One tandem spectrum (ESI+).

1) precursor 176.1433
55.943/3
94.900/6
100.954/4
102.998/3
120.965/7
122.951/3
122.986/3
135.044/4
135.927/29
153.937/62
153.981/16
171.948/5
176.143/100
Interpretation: Likely inorganic or metal-containing ion. This scan alone may not settle the call. Eluted at 533 s.

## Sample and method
Mass spectrometer: Q Exactive
This injection: method: C18 reverse phase, positive ESI, Q Exactive; run type: standard
Dataset: ABX 3D Mouse Plates 17-21
